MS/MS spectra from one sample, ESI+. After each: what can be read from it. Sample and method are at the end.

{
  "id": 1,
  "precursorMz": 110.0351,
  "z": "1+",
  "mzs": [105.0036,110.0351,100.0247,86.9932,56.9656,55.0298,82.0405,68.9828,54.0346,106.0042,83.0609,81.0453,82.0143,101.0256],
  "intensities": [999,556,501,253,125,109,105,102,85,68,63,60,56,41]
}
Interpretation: Ion formula C4H4N3O+; adduct and structure open. May be an in-source fragment. Much of the strong signal is not assigned to this ion. It comes off at 24 s.

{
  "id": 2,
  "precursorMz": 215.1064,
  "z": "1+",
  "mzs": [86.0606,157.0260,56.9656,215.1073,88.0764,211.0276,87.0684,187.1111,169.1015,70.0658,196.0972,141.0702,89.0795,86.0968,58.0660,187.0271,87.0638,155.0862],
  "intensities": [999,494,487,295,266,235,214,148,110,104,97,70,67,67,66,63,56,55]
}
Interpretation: Neutral losses: CO to 187.1111, CH2O2 to 169.1015. Fragments with one fitting formula: 169.1015 C13H13+, 155.0862 C12H11+, 141.0702 C11H9+, 86.0968 C5H12N+, 70.0658 C4H8N+. It comes off at 176 s.

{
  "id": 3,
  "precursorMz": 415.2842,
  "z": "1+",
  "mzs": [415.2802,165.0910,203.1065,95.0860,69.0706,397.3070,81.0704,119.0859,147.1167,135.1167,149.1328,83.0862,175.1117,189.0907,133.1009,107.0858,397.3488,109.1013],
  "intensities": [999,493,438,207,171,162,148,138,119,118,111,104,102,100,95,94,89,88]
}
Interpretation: Tentative formulas, best first: C26H39O4+ (77% of fragment height). If C26H39O4+: fragments: 203.1065 C13H15O2+, 189.0907 C12H13O2+, 175.1117 C12H15O+, 165.0910 C10H13O2+, 149.1328 C11H17+, 147.1167 C11H15+, 135.1167 C10H15+, 133.1009 C10H13+, 119.0859 C9H11+, 109.1013 C8H13+, 107.0858 C8H11+, 95.0860 C7H11+, 83.0862 C6H11+, 81.0704 C6H9+, 69.0706 C5H9+. It comes off at 369 s.

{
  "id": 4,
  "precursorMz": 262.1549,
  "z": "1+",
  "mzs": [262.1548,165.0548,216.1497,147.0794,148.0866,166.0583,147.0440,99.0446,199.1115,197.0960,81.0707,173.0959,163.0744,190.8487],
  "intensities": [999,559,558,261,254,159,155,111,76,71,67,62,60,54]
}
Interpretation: Ion C14H20N3O2+, likely [M+H]+ of C14H19N3O2; structure open. Likely class: Carboxylic acids and derivatives. It comes off at 202 s.
Peak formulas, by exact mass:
  81.0707: C6H9+
  99.0446: C5H7O2+
  147.0440: C9H7O2+
  147.0794: C8H9N3+•
  148.0866: C8H10N3+
  163.0744: C8H9N3O+•
  173.0959: C12H13O+ loss of C2H7N3O
  216.1497: C13H18N3+ loss of CH2O2
  262.1548: C14H20N3O2+ precursor

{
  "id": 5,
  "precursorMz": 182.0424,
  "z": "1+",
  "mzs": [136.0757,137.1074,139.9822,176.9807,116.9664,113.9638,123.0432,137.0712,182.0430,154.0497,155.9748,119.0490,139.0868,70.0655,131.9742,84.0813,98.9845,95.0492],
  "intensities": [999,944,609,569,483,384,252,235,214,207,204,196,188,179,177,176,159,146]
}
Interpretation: Fragments with one fitting formula: 70.0655 C4H8N+. It comes off at 39 s.

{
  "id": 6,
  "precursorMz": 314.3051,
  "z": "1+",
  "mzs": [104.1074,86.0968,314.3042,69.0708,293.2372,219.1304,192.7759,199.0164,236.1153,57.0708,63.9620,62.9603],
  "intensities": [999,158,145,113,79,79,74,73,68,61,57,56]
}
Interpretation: Ion formula probably C19H40NO2+. This scan alone may not settle the call. It comes off at 431 s.
Structure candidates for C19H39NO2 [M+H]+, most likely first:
  N-[(2R)-1-hydroxy-3-methylbutan-2-yl]tetradecanamide, CCCCCCCCCCCCCC(=O)NC(CO)C(C)C 0.14
  other 0.86
Peak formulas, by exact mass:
  57.0708: C4H9+
  69.0708: C5H9+
  86.0968: C5H12N+
  104.1074: C5H14NO+
  314.3042: C19H40NO2+ precursor

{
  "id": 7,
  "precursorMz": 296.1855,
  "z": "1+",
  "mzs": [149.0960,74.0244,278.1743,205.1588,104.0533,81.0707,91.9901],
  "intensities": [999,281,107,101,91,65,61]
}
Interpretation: Ion C16H26NO4+, likely [M+H]+ of C16H25NO4; structure open. It comes off at 178 s.
Peak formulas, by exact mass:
  74.0244: C2H4NO2+
  81.0707: C6H9+
  149.0960: C10H13O+
  205.1588: C14H21O+ loss of C2H5NO3

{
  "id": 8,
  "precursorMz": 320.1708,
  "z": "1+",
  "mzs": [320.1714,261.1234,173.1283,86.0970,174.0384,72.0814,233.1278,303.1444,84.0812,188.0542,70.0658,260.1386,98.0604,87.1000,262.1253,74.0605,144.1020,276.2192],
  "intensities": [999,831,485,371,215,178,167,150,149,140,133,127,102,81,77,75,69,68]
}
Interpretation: [M+H]+ of C15H21N5O3; a weak lead is N=C(N)NCCCC1NC(=O)C(Cc2ccc(O)cc2)NC1=O or something close to it. It comes off at 28 s.
Structure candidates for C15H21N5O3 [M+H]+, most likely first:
  N=C(N)NCCCC1NC(=O)C(Cc2ccc(O)cc2)NC1=O 0.65
  other 0.35
Peak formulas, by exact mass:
  70.0658: C4H8N+
  72.0814: C4H10N+
  74.0605: C3H8NO+
  84.0812: C5H10N+
  86.0970: C5H12N+
  98.0604: C5H8NO+
  144.1020: C7H14NO2+
  173.1283: C8H17N2O2+
  233.1278: C11H15N5O+•
  261.1234: C14H17N2O3+ loss of CH5N3
  320.1714: C15H22N5O3+ precursor

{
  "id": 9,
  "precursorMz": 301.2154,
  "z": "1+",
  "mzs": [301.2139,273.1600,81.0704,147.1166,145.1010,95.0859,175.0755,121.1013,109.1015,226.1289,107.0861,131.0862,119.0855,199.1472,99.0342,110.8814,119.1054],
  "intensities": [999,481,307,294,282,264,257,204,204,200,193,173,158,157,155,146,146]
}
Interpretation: Ion formula probably C20H29O2+. Likely class: Prenol lipids. It comes off at 284 s.
Peak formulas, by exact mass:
  81.0704: C6H9+
  95.0859: C7H11+
  107.0861: C8H11+
  109.1015: C8H13+
  119.0855: C9H11+
  121.1013: C9H13+
  131.0862: C10H11+
  145.1010: C11H13+
  147.1166: C11H15+
  175.0755: C11H11O2+
  301.2139: C20H29O2+ precursor

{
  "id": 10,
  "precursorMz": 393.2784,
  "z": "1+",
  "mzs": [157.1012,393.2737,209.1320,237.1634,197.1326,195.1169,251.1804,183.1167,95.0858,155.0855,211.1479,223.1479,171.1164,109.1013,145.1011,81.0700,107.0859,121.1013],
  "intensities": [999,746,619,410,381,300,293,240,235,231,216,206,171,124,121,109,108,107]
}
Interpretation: Fragments with one fitting formula: 157.1012 C12H13+, 155.0855 C12H11+, 145.1011 C11H13+, 121.1013 C9H13+, 109.1013 C8H13+, 107.0859 C8H11+, 95.0858 C7H11+, 81.0700 C6H9+. Tentative formulas, best first: C19H41N2O4S+ (87% of fragment height). It comes off at 286 s.

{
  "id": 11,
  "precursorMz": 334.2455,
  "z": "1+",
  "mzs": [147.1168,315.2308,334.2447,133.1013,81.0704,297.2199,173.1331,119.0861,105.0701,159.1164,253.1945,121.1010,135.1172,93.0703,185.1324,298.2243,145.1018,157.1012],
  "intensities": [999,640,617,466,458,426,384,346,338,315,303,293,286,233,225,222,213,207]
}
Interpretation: Ion formula C21H33O3+; adduct and structure open. What was isolated is the M+1 isotope of that ion. It comes off at 214 s.

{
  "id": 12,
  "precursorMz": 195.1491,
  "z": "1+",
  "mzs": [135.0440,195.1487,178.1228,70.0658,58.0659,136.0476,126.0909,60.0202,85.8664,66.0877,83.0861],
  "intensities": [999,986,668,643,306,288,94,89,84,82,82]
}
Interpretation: Ion formula C11H19N2O+; adduct and structure open. It comes off at 52 s.
Peak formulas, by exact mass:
  58.0659: C3H8N+
  70.0658: C4H8N+
  83.0861: C6H11+
  126.0909: C7H12NO+ loss of C4H7N
  178.1228: C11H16NO+ loss of NH3
  195.1487: C11H19N2O+ precursor

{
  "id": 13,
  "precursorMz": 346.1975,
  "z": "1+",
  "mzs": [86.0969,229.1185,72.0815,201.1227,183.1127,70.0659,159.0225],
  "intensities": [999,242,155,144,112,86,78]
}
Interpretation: [M+H]+ of C15H27N3O6; a weak lead is Ile-Asp-Val, CCC(C)C(N)C(=O)NC(CC(=O)O)C(=O)NC(C(=O)O)C(C)C or something close to it. Likely class: Polypeptides. It comes off at 130 s.
Structure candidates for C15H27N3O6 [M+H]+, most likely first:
  Ile-Asp-Val, CCC(C)C(N)C(=O)NC(CC(=O)O)C(=O)NC(C(=O)O)C(C)C 0.29
  Leu-Asp-Val, CC(C)CC(N)C(=O)NC(CC(=O)O)C(=O)NC(C(=O)O)C(C)C 0.17
  other 0.54
Peak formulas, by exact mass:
  70.0659: C4H8N+
  72.0815: C4H10N+
  86.0969: C5H12N+
  183.1127: C9H15N2O2+
  201.1227: C9H17N2O3+
  229.1185: C10H17N2O4+

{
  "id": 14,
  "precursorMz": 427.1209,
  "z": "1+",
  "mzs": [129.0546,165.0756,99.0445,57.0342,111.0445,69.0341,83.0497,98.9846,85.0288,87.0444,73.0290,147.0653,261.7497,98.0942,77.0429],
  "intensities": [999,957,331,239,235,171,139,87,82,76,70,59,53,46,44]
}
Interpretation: Tentative formulas, best first: C17H24NaO11+ (82% of fragment height); C23H23O6S+ (77% of fragment height); C12H28O14P+ (82% of fragment height). If right, neutral C17H24O11, [M+Na]+. If C17H24NaO11+: assigned ions: 165.0756 C6H13O5+, 147.0653 C6H11O4+, 129.0546 C6H9O3+, 111.0445 C6H7O2+, 99.0445 C5H7O2+, 87.0444 C4H7O2+, 85.0288 C4H5O2+, 83.0497 C5H7O+, 73.0290 C3H5O2+, 69.0341 C4H5O+, 57.0342 C3H5O+. It comes off at 34 s.

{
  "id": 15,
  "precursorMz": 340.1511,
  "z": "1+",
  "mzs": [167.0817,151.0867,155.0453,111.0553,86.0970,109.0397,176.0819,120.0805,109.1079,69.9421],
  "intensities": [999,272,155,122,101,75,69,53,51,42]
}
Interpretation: Fragments with one fitting formula: 167.0817 C8H11N2O2+, 155.0453 C6H7N2O3+, 151.0867 C8H11N2O+, 120.0805 C8H10N+, 111.0553 C5H7N2O+, 109.0397 C5H5N2O+, 86.0970 C5H12N+. Tentative formulas, best first: C15H22N3O6+ (89% of fragment height). It comes off at 141 s.

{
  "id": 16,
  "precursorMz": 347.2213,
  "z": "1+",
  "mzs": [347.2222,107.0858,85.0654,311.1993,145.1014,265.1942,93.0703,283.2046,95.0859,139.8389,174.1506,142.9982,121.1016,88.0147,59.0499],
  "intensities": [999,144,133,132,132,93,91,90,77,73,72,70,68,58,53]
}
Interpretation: Ion formula C21H31O4+; adduct and structure open. Likely class: Steroids and steroid derivatives. It comes off at 290 s.
Structure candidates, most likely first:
  Tetrahydrocortisone, CC12CCC(O)CC1CCC1C2C(=O)CC2(C)C1CCC2(O)C(=O)CO as [M+H-H2O]+ 0.30
  CC(=O)C1CCC2C3CCC4=CC(=O)C(O)(O)CC4(C)C3CCC12C as [M+H]+ 0.13
  CC12CC(=O)C3C(CCC4CC(O)CCC43C)C1CC=C2CC(=O)O as [M+H]+ 0.08
  CC1OC(=O)C23CCC4C(CC=C5CC(O)CCC54C)C2(O)CCC13 as [M+H]+ 0.07
  CC(=O)C1CCC2C3CCC45OC4OC(=O)CCC5(C)C3CCC12C as [M+H]+ 0.05
  other 0.37
Peak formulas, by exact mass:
  59.0499: C3H7O+
  85.0654: C5H9O+
  93.0703: C7H9+
  95.0859: C7H11+
  107.0858: C8H11+
  121.1016: C9H13+
  145.1014: C11H13+
  347.2222: C21H31O4+ precursor

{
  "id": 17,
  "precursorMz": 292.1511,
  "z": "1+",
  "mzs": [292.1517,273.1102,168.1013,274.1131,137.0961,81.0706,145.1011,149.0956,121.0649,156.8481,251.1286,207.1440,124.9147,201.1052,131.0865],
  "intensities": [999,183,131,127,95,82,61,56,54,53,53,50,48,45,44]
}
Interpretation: Fragments with one fitting formula: 137.0961 C9H13O+, 121.0649 C8H9O+. It comes off at 206 s.

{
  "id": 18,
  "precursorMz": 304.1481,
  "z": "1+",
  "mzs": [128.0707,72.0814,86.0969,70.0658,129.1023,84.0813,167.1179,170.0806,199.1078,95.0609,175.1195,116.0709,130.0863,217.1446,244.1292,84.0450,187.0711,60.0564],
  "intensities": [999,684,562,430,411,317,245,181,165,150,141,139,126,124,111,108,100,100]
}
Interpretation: Fragments with one fitting formula: 167.1179 C9H15N2O+, 130.0863 C6H12NO2+, 129.1023 C6H13N2O+, 116.0709 C5H10NO2+, 95.0609 C5H7N2+, 86.0969 C5H12N+, 84.0813 C5H10N+, 84.0450 C4H6NO+. It comes off at 21 s.

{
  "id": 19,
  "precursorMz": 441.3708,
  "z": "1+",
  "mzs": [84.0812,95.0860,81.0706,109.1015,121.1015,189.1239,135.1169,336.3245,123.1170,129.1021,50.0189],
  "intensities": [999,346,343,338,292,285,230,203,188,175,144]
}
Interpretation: Fragments with one fitting formula: 135.1169 C10H15+, 129.1021 C6H13N2O+, 123.1170 C9H15+, 121.1015 C9H13+, 109.1015 C8H13+, 95.0860 C7H11+, 84.0812 C5H10N+. It comes off at 439 s.

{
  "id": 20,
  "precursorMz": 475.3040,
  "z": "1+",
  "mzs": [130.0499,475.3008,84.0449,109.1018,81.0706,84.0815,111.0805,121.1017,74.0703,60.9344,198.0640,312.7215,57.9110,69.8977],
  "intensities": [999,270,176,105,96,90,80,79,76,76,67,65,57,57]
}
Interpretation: Fragments with one fitting formula: 130.0499 C5H8NO3+, 121.1017 C9H13+, 111.0805 C7H11O+, 109.1018 C8H13+, 84.0449 C4H6NO+. It comes off at 209 s.

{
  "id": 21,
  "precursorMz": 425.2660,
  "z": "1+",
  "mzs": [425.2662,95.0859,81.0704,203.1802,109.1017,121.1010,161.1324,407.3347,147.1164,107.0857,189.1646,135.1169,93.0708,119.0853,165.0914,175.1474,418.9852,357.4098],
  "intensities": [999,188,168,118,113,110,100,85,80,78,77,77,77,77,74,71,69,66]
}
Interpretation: Ion formula probably C25H38NaO4+. It comes off at 428 s.
Peak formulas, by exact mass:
  81.0704: C6H9+
  93.0708: C7H9+
  95.0859: C7H11+
  107.0857: C8H11+
  109.1017: C8H13+
  119.0853: C9H11+
  121.1010: C9H13+
  135.1169: C10H15+
  147.1164: C11H15+
  161.1324: C12H17+
  165.0914: C10H13O2+
  175.1474: C13H19+
  189.1646: C14H21+
  203.1802: C15H23+
  425.2662: C25H38NaO4+ precursor

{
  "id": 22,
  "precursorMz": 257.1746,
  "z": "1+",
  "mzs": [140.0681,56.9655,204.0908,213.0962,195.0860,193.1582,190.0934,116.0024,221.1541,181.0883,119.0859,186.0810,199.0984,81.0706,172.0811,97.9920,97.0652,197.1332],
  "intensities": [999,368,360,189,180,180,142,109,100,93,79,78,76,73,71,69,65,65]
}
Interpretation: Ion formula C14H25O4+; adduct and structure open. This scan alone may not settle the call. Much of the strong signal is not assigned to this ion. It comes off at 225 s.

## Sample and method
Organism or sample type: Rattus norvegicus
MS platform: Q Exactive
Time: time point 4
Sleep: sleep deprivation
Method: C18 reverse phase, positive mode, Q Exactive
Treatment: control diet
Extract: methanol-water methanol-water (1:1)
Strain: Sprague Dawley
Material: feces
Latitude and longitude as deposited: 42.06 N, 87.67 W
Study: ONR Primary - Stool and Plasma
Tags: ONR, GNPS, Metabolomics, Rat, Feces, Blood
